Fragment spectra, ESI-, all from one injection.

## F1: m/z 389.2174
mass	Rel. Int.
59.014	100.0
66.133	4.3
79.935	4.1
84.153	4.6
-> The ion is C19H33O8-. A better scan would help confirm this. The spectrum may be mixed. Elutes at 14.0 min. Energy setting: 30.
Peak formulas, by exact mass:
59.014 = C2H3O2-

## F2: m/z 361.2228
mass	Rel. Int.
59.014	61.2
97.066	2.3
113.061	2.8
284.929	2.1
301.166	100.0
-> The ion is C18H33O7-. A better scan would help confirm this. The spectrum may be mixed. Elutes at 14.0 min. Energy setting: 30.
Peak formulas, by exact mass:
59.014 = C2H3O2-
301.166 = C15H25O6- (loss of C3H8O)

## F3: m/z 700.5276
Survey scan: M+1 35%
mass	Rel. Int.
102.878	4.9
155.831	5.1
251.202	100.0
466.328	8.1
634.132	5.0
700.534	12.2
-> A weak lead: PE O-34:2, C39H76NO7P, [M-H]-. Elutes at 14.0 min. Energy setting: 30.
Peak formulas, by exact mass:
251.202 = C16H27O2-
700.534 = C39H75NO7P- (precursor)

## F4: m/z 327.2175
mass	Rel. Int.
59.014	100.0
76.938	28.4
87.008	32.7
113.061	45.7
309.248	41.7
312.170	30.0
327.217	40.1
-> Ion formula probably C18H31O5-. A better scan would help confirm this. The spectrum may be mixed. Elutes at 14.0 min. Energy setting: 30.
Peak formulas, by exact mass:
59.014 = C2H3O2-
87.008 = C3H3O3-
113.061 = C6H9O2-
327.217 = C18H31O5- (precursor)

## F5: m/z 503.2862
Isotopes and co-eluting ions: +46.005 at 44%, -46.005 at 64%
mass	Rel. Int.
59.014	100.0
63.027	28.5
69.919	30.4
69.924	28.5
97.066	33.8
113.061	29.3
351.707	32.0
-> Ion formula probably C25H43O10-. Another ion of the same compound would help confirm this. Elutes at 14.0 min. Energy setting: 30.
Peak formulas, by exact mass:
59.014 = C2H3O2-
97.066 = C6H9O-
113.061 = C6H9O2-

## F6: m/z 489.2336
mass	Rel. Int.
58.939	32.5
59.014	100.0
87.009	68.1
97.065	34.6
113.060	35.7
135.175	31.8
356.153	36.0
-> Ion formula probably C23H37O11-. The spectrum may be mixed. Elutes at 14.0 min. Energy setting: 30.
Peak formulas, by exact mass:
59.014 = C2H3O2-
87.009 = C3H3O3-
97.065 = C6H9O-
113.060 = C6H9O2-

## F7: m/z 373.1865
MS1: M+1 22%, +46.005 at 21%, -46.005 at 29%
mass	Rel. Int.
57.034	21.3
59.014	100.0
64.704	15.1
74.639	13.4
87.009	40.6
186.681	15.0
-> The ion is C18H29O8-. Elutes at 14.0 min. Energy setting: 30.
Peak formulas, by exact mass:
57.034 = C3H5O-
59.014 = C2H3O2-
87.009 = C3H3O3-

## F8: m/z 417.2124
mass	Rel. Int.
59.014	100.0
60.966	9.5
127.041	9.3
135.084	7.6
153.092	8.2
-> Ion formula probably C20H33O9-. The spectrum may be mixed. Elutes at 14.0 min. Energy setting: 30.
Peak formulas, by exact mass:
59.014 = C2H3O2-
127.041 = C6H7O3-
153.092 = C9H13O2-

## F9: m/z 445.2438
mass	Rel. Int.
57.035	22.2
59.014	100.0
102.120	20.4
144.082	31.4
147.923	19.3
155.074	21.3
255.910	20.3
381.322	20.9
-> Ion formula probably C22H37O9-. A better scan would help confirm this. Some main peaks are unassigned, so the spectrum may be mixed. The spectrum may be mixed. Elutes at 14.0 min. Energy setting: 30.

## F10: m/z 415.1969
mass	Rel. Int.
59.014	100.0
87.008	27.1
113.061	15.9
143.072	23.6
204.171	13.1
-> Ion formula probably C20H31O9-. The spectrum may be mixed. Elutes at 14.0 min. Energy setting: 30.
Peak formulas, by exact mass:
59.014 = C2H3O2-
87.008 = C3H3O3-
113.061 = C6H9O2-
143.072 = C7H11O3-

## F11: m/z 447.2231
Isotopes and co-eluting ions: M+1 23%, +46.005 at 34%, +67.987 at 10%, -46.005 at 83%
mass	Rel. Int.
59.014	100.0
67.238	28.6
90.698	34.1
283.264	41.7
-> The ion is C21H35O10-. A better scan would help confirm this. Elutes at 14.0 min. Energy setting: 30.
Peak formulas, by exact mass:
59.014 = C2H3O2-

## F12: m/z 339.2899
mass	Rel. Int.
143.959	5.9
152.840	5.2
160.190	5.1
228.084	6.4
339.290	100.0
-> Ion formula probably C21H39O3-. The spectrum may be mixed. Elutes at 14.0 min. Energy setting: 30.

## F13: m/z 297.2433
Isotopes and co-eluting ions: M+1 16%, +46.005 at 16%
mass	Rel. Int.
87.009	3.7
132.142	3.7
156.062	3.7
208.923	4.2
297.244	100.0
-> The ion is C18H33O3-. A better scan would help confirm this. Elutes at 14.0 min. Energy setting: 30.

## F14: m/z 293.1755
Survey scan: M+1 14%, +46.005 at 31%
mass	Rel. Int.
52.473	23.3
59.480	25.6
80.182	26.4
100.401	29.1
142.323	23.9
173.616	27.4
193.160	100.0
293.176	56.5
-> The ion is C17H25O4-. A better scan would help confirm this. Elutes at 14.0 min. Energy setting: 30.

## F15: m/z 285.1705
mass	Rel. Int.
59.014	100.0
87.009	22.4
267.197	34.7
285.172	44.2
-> Ion formula probably C15H25O5-. The spectrum may be mixed. Elutes at 14.0 min. Energy setting: 30.
Peak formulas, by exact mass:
59.014 = C2H3O2-
87.009 = C3H3O3-
285.172 = C15H25O5- (precursor)

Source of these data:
Mass spectrometer: Thermo Orbitrap ID-X Tribrid
Study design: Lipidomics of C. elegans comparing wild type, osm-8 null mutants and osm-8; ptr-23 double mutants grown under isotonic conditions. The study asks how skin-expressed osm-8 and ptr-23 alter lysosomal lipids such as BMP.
Method: negative mode lipidomics, C18
Run type: pooled QC
Run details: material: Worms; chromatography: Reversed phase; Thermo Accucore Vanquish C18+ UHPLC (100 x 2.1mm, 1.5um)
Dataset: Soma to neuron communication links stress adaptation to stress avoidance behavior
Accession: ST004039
